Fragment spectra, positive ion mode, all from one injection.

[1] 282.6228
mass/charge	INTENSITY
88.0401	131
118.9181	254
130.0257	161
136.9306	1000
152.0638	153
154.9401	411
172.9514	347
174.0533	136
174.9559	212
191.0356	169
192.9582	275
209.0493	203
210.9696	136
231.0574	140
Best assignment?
Likely inorganic or metal-containing ion. This scan alone may not settle the call. RT 485 s.

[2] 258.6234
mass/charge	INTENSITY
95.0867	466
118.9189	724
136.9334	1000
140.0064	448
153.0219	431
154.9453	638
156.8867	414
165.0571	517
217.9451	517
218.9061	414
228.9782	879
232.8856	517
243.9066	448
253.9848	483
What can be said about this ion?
Likely inorganic or metal-containing ion. This scan alone may not settle the call. RT 482 s.

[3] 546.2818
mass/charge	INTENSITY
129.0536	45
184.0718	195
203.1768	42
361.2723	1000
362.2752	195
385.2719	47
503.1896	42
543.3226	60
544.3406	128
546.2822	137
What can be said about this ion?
Probably LPS 20:4, C26H44NO9P, as [M+H]+. RT 484 s.
Peaks: 129.0536: C6H9O3+; 184.0718: C5H15NO4P+; 203.1768: C15H23+; 361.2723: C23H37O3+; 546.2822: C26H45NO9P+ precursor

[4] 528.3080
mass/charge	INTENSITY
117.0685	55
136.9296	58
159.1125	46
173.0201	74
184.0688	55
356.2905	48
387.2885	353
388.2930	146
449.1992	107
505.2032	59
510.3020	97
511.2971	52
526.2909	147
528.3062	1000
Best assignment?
Ion formula probably C27H47NO7P+. Class: Glycerophospholipids. RT 503 s.
Peaks: 117.0685: C9H9+; 173.0201: C3H10O6P+; 387.2885: C25H39O3+; 528.3062: C27H47NO7P+ precursor

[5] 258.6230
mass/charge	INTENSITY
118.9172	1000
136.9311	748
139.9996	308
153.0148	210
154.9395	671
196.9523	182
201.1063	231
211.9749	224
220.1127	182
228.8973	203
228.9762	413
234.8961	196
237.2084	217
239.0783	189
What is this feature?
Likely inorganic or metal-containing ion. This scan alone may not settle the call. RT 481 s.

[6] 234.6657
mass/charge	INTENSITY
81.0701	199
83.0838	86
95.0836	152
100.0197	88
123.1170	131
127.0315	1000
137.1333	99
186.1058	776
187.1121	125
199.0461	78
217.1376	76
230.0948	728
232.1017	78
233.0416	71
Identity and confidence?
Unassigned. RT 478 s.

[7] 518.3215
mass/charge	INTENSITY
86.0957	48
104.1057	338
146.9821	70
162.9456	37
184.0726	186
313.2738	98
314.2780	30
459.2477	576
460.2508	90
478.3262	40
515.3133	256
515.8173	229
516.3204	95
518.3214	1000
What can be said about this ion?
Probably LPC 16:0, C24H50NO7P, as [M+Na]+. RT 508 s.
Peaks: 86.0957: C5H12N+; 104.1057: C5H14NO+; 146.9821: C4H4O4P+; 459.2477: C21H41NaO7P+ (loss of C3H9N); 518.3214: C24H50NNaO7P+ precursor

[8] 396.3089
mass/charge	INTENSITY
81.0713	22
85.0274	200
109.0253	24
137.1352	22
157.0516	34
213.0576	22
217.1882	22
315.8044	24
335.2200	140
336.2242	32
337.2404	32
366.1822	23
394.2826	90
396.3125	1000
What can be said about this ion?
Low-mass fragments fit 85.0274 C4H5O2+. RT 478 s.

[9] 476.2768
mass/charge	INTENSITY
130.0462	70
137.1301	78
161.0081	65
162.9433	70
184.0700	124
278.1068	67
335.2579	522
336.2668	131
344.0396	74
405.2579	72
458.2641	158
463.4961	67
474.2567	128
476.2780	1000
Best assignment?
The ion is C23H43NO7P+. This scan alone may not settle the call. RT 470 s.

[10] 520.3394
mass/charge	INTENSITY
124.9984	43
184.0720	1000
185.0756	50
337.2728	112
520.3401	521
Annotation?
Probably LPC 18:2, C26H50NO7P, as [M+H]+. RT 482 s.
Peaks: 124.9984: C2H6O4P+; 184.0720: C5H15NO4P+; 337.2728: C21H37O3+; 520.3401: C26H51NO7P+ precursor

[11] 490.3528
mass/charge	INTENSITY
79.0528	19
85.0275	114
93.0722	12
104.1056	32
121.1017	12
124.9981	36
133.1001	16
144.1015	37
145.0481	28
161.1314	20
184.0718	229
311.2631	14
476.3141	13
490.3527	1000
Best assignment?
Low-mass fragments fit 161.1314 C12H17+, 144.1015 C7H14NO2+, 133.1001 C10H13+, 104.1056 C5H14NO+, 85.0275 C4H5O2+. RT 480 s.

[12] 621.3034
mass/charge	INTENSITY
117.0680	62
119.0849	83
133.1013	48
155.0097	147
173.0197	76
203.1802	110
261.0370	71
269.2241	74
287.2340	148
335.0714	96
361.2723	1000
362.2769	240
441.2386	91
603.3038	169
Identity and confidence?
Probably LPI 20:4, C29H49O12P, as [M+H]+. RT 496 s.
Peaks: 117.0680: C9H9+; 119.0849: C9H11+; 133.1013: C10H13+; 155.0097: C3H8O5P+; 173.0197: C3H10O6P+; 269.2241: C20H29+; 287.2340: C20H31O+; 335.0714: C9H20O11P+; 361.2723: C23H37O3+; 441.2386: C23H38O6P+

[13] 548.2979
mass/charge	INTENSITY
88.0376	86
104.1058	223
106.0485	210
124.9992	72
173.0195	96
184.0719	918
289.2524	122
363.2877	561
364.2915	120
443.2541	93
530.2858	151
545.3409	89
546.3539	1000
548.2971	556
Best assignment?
The ion is C26H47NO9P+. Class: Glycerophospholipids. RT 511 s.
Peaks: 88.0376: C3H6NO2+; 104.1058: C5H14NO+; 106.0485: C3H8NO3+; 124.9992: C2H6O4P+; 173.0195: C3H10O6P+; 184.0719: C5H15NO4P+; 289.2524: C20H33O+; 363.2877: C23H39O3+; 443.2541: C23H40O6P+; 530.2858: C26H45NO8P+ (loss of H2O); 548.2971: C26H47NO9P+ precursor

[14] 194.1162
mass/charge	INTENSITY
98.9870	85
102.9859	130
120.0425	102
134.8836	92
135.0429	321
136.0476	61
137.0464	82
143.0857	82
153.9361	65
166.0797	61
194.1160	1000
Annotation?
Ion C11H16NO2+, likely [M+H]+ of C11H15NO2; structure open. RT 480 s.

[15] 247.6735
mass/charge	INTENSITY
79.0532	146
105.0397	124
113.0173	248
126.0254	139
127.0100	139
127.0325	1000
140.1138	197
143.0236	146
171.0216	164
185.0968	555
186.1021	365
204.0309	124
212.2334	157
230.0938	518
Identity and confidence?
Unknown. RT 497 s.

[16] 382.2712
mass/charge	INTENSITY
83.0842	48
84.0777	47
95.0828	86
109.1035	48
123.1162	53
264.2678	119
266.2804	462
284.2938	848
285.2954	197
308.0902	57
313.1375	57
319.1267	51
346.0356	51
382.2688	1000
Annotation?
A weak lead: SPBP 18:0;O2, C18H40NO5P, [M+H]+. RT 466 s.

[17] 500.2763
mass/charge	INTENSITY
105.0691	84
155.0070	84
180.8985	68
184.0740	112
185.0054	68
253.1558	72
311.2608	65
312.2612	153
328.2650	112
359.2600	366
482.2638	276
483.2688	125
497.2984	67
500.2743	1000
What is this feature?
Ion formula probably C25H43NO7P+. This scan alone may not settle the call. RT 471 s.

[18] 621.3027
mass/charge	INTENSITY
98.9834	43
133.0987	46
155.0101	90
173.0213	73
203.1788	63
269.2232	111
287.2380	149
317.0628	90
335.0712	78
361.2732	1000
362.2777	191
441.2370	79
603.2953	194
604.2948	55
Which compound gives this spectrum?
Probably LPI 20:4, C29H49O12P, as [M+H]+. RT 495 s.
Peaks: 98.9834: H4O4P+; 155.0101: C3H8O5P+; 203.1788: C15H23+; 269.2232: C20H29+; 335.0712: C9H20O11P+; 361.2732: C23H37O3+; 441.2370: C23H38O6P+

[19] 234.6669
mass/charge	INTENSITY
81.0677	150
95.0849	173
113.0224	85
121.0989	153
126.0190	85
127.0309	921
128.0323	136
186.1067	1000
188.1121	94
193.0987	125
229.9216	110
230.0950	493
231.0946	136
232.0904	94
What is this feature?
No annotation. RT 477 s.

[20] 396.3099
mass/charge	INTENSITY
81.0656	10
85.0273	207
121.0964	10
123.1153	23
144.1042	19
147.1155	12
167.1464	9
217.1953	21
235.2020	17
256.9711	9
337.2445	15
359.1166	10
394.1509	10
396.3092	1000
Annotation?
Ion formula probably C23H42NO4+. This scan alone may not settle the call. RT 471 s.
Peaks: 85.0273: C4H5O2+; 123.1153: C9H15+; 147.1155: C11H15+; 217.1953: C16H25+; 396.3092: C23H42NO4+ precursor

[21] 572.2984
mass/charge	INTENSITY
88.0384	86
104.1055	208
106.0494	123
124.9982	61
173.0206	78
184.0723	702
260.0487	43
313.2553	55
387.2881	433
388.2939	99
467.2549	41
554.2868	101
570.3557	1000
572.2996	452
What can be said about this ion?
The ion is C28H47NO9P+. Class: Glycerophospholipids. RT 504 s.
Peaks: 88.0384: C3H6NO2+; 104.1055: C5H14NO+; 106.0494: C3H8NO3+; 124.9982: C2H6O4P+; 173.0206: C3H10O6P+; 184.0723: C5H15NO4P+; 387.2881: C25H39O3+; 467.2549: C25H40O6P+; 554.2868: C28H45NO8P+ (loss of H2O); 572.2996: C28H47NO9P+ precursor

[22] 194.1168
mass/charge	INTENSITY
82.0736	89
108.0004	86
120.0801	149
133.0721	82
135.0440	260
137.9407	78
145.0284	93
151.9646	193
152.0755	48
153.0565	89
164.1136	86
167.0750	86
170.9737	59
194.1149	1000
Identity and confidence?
Ion C11H16NO2+, likely [M+H]+ of C11H15NO2; structure open. RT 482 s.

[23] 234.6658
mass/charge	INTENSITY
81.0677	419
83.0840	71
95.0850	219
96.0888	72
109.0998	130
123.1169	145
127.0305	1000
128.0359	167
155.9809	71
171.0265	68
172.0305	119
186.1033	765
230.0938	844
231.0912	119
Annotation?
Unassigned. RT 480 s.

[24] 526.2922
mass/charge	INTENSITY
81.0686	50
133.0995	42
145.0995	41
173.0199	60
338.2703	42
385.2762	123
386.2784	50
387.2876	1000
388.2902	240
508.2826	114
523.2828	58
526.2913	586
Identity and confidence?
Probably LPE 22:6, C27H44NO7P, as [M+H]+. RT 495 s.
Peaks: 81.0686: C6H9+; 133.0995: C10H13+; 145.0995: C11H13+; 173.0199: C3H10O6P+; 387.2876: C25H39O3+; 508.2826: C27H43NO6P+ (loss of H2O); 526.2913: C27H45NO7P+ precursor

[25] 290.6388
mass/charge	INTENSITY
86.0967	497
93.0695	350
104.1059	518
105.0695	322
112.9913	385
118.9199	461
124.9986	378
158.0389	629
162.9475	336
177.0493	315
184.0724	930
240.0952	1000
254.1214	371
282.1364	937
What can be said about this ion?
Low-mass fragments fit 86.0967 C5H12N+. RT 471 s.

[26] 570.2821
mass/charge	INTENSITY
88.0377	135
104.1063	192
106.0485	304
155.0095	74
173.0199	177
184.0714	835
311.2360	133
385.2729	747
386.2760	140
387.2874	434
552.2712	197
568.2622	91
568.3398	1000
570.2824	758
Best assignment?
The ion is C28H45NO9P+. Class: Glycerophospholipids. RT 496 s.
Peaks: 88.0377: C3H6NO2+; 104.1063: C5H14NO+; 106.0485: C3H8NO3+; 155.0095: C3H8O5P+; 173.0199: C3H10O6P+; 184.0714: C5H15NO4P+; 311.2360: C22H31O+; 385.2729: C25H37O3+; 387.2874: C25H39O3+; 552.2712: C28H43NO8P+ (loss of H2O); 570.2824: C28H45NO9P+ precursor

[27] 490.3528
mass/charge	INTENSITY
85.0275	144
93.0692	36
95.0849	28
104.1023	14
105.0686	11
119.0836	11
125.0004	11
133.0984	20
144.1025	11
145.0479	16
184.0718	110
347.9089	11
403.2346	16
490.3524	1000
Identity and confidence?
Low-mass fragments fit 95.0849 C7H11+, 93.0692 C7H9+, 85.0275 C4H5O2+. RT 481 s.

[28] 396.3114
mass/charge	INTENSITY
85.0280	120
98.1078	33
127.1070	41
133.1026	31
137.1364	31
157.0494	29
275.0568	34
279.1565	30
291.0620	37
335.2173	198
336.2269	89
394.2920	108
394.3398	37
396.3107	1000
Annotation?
Ion formula probably C23H42NO4+. This scan alone may not settle the call. RT 477 s.

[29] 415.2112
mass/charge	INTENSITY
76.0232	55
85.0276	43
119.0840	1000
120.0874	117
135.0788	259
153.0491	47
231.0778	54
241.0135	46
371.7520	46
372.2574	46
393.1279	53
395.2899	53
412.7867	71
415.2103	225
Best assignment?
Ion C24H31O6+, likely [M+H]+ of C24H30O6; structure open. RT 469 s.
Peaks: 85.0276: C4H5O2+; 119.0840: C9H11+; 135.0788: C9H11O+; 415.2103: C24H31O6+ precursor

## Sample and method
Sample origin: Mus musculus
Mass spectrometer: maXis
Preparation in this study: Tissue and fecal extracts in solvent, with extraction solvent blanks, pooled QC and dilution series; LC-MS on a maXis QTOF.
Title: CalTech murine model autism study
Tags: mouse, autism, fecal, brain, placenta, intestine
